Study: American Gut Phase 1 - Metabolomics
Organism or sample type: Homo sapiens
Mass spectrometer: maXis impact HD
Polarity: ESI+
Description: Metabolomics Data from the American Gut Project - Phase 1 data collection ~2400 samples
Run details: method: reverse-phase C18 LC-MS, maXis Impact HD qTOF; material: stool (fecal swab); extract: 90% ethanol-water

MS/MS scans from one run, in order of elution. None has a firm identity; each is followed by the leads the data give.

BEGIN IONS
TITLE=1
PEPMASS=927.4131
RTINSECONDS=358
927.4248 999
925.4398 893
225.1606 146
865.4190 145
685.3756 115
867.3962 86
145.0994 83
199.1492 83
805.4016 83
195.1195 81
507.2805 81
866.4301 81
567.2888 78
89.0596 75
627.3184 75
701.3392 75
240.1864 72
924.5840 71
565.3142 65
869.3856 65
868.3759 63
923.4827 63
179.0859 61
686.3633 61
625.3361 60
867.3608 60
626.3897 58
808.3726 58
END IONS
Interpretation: Best ion formula, uncertain: C43H68NaO20+. This scan alone may not settle the call.

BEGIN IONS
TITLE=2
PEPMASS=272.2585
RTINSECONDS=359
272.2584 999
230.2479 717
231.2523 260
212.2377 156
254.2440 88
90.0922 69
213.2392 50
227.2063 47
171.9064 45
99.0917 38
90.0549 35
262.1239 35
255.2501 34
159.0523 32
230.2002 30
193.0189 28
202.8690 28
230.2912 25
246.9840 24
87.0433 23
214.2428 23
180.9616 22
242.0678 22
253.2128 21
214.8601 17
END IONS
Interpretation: Ion formula C16H34NO2+; adduct and structure open. This scan alone may not settle the call. Confidence 0.93.
Structure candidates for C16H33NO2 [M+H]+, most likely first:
- N-dodecyl-N-(2-hydroxyethyl)acetamide, CCCCCCCCCCCCN(CCO)C(C)=O 11%
- other 89%
Peak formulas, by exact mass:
- 90.0549 = C3H8NO2+
- 90.0922 = C4H12NO+
- 212.2377 = C14H30N+ (C2H4O2 lost)
- 230.2479 = C14H32NO+ (C2H2O lost)
- 272.2584 = C16H34NO2+ precursor

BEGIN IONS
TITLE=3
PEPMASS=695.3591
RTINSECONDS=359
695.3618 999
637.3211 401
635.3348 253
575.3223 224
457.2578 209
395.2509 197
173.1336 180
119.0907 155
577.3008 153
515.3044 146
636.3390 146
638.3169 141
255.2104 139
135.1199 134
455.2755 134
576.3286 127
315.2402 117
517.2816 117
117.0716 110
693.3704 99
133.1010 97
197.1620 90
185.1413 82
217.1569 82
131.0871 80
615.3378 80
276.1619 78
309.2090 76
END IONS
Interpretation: Ion formula C36H55O13+; adduct and structure open. This scan alone may not settle the call.

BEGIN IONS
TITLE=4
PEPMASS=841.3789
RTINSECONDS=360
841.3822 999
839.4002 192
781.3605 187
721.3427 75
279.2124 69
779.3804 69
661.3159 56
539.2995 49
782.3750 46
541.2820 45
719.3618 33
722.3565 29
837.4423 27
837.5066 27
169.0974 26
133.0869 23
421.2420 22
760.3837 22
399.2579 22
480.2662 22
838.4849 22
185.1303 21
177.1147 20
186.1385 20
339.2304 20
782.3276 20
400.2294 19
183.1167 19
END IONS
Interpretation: Best ion formula, uncertain: C39H62NaO18+. This ion alone may not settle the call. Confidence 0.64.
Peak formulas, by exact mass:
- 183.1167 = C14H15+
- 279.2124 = C21H27+
- 399.2579 = C18H39O9+
- 539.2995 = C30H44NaO7+
- 541.2820 = C22H46NaO13+
- 722.3565 = C37H54O14+•
- 779.3804 = C38H60NaO15+ (CH2O3 lost)
- 781.3605 = C37H58NaO16+ (C2H4O2 lost)
- 841.3822 = C39H62NaO18+ precursor

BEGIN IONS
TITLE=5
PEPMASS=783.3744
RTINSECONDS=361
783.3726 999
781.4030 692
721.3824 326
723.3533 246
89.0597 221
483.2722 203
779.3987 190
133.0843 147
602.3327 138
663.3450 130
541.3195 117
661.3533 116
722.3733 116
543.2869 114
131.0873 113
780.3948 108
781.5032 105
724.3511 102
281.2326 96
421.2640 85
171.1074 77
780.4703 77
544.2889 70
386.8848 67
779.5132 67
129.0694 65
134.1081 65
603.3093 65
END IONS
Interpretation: Losses from the precursor: C2H4O2 to 723.3533. Low-mass fragments fit 129.0694 C10H9+, 89.0597 C4H9O2+.

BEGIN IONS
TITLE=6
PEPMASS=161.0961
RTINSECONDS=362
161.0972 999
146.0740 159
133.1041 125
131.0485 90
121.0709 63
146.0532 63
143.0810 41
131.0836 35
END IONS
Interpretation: Best ion formula, uncertain: C11H13O+.

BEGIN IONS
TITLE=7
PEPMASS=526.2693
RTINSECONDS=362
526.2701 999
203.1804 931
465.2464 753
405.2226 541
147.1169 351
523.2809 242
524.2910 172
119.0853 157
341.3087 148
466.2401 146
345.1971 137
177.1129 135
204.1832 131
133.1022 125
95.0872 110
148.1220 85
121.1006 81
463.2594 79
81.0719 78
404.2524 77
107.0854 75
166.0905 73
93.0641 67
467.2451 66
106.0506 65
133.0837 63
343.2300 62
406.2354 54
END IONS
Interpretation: Low-mass fragments fit 147.1169 C11H15+, 121.1006 C9H13+, 119.0853 C9H11+, 107.0854 C8H11+, 106.0506 C3H8NO3+.

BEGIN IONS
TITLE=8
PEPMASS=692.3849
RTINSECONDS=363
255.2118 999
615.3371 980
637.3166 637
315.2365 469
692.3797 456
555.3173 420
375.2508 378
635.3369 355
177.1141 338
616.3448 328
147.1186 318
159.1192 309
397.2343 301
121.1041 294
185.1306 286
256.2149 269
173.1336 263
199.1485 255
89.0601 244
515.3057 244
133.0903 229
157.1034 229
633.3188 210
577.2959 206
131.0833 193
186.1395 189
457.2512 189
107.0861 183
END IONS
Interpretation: Best ion formula, uncertain: C33H58NO14+. This scan alone may not settle the call.

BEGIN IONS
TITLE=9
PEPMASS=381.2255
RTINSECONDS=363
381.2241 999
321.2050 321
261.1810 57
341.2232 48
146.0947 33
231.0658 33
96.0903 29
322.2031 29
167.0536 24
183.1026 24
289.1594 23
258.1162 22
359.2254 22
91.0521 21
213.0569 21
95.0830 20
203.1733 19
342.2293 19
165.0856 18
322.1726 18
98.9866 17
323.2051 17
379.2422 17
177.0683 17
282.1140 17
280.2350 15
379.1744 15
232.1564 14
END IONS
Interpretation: Best ion formula, uncertain: C19H34NaO6+. This scan alone may not settle the call. Confidence 0.80.
Peak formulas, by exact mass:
- 183.1026 = C10H15O3+
- 321.2050 = C17H30NaO4+ (C2H4O2 lost)
- 381.2241 = C19H34NaO6+ precursor

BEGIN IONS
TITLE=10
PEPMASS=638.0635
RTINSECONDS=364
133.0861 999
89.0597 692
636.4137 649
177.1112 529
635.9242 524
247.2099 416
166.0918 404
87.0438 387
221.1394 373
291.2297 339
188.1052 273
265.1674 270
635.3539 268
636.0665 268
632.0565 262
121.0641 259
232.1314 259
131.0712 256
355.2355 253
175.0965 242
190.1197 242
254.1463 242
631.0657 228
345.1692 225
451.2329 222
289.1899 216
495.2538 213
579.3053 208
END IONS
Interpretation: Low-mass fragments fit 131.0712 C6H11O3+, 89.0597 C4H9O2+, 87.0438 C4H7O2+.

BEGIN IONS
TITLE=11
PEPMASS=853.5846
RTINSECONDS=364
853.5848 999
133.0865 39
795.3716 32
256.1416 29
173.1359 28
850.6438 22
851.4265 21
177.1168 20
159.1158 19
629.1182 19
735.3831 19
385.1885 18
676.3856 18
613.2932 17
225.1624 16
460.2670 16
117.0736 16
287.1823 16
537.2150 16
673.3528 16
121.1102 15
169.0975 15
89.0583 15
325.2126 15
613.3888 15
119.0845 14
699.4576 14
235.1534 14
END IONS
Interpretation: Best ion formula, uncertain: C42H86NaO15+. This ion alone may not settle the call.

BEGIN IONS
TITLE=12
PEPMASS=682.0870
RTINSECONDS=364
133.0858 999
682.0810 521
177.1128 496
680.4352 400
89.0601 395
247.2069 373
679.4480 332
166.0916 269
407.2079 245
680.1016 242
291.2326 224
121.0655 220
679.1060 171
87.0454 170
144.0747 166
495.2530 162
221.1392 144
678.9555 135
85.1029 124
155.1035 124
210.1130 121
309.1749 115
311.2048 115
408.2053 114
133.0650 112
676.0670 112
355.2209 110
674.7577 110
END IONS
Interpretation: Low-mass fragments fit 121.0655 C8H9O+, 89.0601 C4H9O2+.

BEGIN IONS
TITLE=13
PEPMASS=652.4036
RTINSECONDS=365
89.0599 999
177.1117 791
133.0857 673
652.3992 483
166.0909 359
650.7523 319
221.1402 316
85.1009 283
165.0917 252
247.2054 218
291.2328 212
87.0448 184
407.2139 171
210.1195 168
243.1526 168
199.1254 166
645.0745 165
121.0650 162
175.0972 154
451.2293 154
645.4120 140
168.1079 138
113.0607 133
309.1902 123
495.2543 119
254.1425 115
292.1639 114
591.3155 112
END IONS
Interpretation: Best ion formula, uncertain: C35H58NO10+. The call may need more than this one scan. Confidence 0.61.
Peak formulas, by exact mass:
- 85.1009 = C6H13+
- 87.0448 = C4H7O2+
- 113.0607 = C6H9O2+
- 121.0650 = C8H9O+
- 165.0917 = C10H13O2+
- 175.0972 = C8H15O4+
- 247.2054 = C17H27O+
- 291.2328 = C19H31O2+
- 309.1902 = C14H29O7+
- 652.3992 = C35H58NO10+ precursor

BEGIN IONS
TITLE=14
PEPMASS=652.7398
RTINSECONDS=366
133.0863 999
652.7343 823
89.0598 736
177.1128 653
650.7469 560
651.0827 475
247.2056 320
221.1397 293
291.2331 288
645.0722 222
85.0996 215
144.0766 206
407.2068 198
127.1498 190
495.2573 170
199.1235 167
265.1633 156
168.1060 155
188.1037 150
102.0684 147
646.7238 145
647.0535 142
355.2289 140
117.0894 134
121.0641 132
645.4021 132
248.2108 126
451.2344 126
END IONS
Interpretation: Low-mass fragments fit 144.0766 C5H10N3O2+, 89.0598 C4H9O2+.

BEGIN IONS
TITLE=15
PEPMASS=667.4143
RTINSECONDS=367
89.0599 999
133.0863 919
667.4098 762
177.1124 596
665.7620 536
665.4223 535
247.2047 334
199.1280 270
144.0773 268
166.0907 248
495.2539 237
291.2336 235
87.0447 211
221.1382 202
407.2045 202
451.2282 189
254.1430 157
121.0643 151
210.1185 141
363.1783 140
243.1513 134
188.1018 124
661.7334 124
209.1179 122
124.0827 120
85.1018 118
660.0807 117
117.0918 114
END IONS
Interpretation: Low-mass fragments fit 117.0918 C6H13O2+, 89.0599 C4H9O2+, 87.0447 C4H7O2+, 85.1018 C6H13+.
